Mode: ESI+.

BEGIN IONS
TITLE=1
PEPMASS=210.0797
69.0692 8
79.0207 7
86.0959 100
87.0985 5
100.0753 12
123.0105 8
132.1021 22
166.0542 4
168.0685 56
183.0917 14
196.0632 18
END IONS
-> Likely formula C7H15NO4S ([M+H]+, ion C7H16NO4S+). Confidence 0.76. It comes off at 21 s.
Chance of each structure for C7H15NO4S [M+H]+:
- 3[N-Morpholino]propane sulfonic acid, O=S(=O)(O)CCCN1CCOCC1 (0.19)
- something else (0.81)
Peak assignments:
- 69.0692 = C5H9+
- 79.0207 = C2H7OS+
- 86.0959 = C5H12N+
- 100.0753 = C5H10NO+
- 123.0105 = C3H7O3S+ (loss of C4H9NO)
- 132.1021 = C6H14NO2+ (loss of CH2O2S)
- 168.0685 = C5H14NO3S+ (loss of C2H2O)
- 196.0632 = C6H14NO4S+ (loss of CH2)

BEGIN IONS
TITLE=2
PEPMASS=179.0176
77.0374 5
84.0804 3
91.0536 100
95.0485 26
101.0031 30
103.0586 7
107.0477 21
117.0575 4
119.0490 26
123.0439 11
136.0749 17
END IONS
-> Unassigned. It comes off at 27 s.

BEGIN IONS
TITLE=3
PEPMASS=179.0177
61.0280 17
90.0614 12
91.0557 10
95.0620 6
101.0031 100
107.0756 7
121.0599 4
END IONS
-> Tentative composition C4H12NaO2S2+. Another ion of the same compound would help confirm this. Confidence 0.74. It comes off at 69 s.
Peak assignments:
- 61.0280 = C2H5O2+
- 101.0031 = C2H6NaOS+ (loss of C2H6OS)

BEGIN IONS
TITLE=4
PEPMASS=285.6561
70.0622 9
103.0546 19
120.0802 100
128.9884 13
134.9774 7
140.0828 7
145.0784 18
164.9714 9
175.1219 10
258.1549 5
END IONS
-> No confident match or formula. It comes off at 159 s.

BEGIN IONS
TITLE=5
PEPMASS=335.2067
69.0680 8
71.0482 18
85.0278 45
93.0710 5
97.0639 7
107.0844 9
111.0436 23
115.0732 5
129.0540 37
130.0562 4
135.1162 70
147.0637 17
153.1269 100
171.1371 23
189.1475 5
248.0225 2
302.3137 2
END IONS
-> Candidate ion formulas, none certain: C16H31O7+ 0.76. If right, neutral C16H30O7, [M+H]+. Assuming C16H31O7+: fragment formulas: 189.1475 C10H21O3+, 171.1371 C10H19O2+, 153.1269 C10H17O+, 135.1162 C10H15+, 129.0540 C6H9O3+, 111.0436 C6H7O2+, 107.0844 C8H11+, 97.0639 C6H9O+, 85.0278 C4H5O2+, 71.0482 C4H7O+. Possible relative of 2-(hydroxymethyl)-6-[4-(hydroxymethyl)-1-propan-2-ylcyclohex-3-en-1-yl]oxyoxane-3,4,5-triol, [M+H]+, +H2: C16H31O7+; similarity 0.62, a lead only. It comes off at 273 s.

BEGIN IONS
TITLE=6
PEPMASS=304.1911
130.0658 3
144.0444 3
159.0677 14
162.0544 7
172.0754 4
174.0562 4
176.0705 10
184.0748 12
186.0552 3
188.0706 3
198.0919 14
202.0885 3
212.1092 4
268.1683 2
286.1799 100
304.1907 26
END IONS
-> Tentative composition C18H26NO3+. Confidence 0.82. It comes off at 314 s.
Peak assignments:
- 159.0677 = C10H9NO+•
- 162.0544 = C9H8NO2+
- 172.0754 = C11H10NO+
- 176.0705 = C10H10NO2+
- 286.1799 = C18H24NO2+ (loss of H2O)
- 304.1907 = precursor

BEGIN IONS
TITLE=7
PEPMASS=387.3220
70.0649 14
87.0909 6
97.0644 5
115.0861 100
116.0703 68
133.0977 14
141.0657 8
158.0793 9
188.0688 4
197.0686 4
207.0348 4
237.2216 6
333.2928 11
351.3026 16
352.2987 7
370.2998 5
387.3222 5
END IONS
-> Tentatively 3-hydroxyhexadecanoyl ornithine, CCCCCCCCCCCCCC(O)CC(=O)NC(CCCN)C(=O)O or a related isomer (C21H42N2O4, [M+H]+). Confidence 0.54. It comes off at 335 s.
Chance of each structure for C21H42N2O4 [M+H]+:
- 3-hydroxyhexadecanoyl ornithine, CCCCCCCCCCCCCC(O)CC(=O)NC(CCCN)C(=O)O (0.54)
- something else (0.46)
Peak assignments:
- 70.0649 = C4H8N+
- 87.0909 = C4H11N2+
- 97.0644 = C6H9O+
- 115.0861 = C5H11N2O+
- 116.0703 = C5H10NO2+
- 133.0977 = C5H13N2O2+
- 141.0657 = C6H9N2O2+
- 237.2216 = C16H29O+
- 387.3222 = precursor

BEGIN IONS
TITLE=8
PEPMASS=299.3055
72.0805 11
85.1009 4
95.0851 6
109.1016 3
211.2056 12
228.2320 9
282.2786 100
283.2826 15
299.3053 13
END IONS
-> Tentatively N-(2-aminoethyl)hexadecanamide, CCCCCCCCCCCCCCCC(=O)NCCN or a related isomer (C18H38N2O, [M+H]+). Confidence 0.57. It comes off at 336 s.
Chance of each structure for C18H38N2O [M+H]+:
- N-(2-aminoethyl)hexadecanamide, CCCCCCCCCCCCCCCC(=O)NCCN (0.57)
- something else (0.43)
Peak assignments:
- 72.0805 = C4H10N+
- 95.0851 = C7H11+
- 211.2056 = C14H27O+ (loss of C4H12N2)
- 228.2320 = C14H30NO+ (loss of C4H9N)
- 282.2786 = C18H36NO+ (loss of NH3)
- 299.3053 = precursor

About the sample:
Sample origin: Pseudomonas aeruginosa
Instrument: impact HD
Preparation in this study: Static 48 h culture at 37 C in SCFM2; extracted with ethyl acetate:methanol, resuspended in methanol; Kinetex C18 UPLC, 9 min water-acetonitrile gradient, Bruker maXis II qTOF, positive ESI data-dependent MS/MS.
Sample metadata: time: 48 h; strain: mFLRO1; medium: dialyzed bovine submaxillary mucin SCFM2 artificial sputum medium; origin: cystic fibrosis clinical isolate; extract: ethyl acetate:methanol 1:1
Project: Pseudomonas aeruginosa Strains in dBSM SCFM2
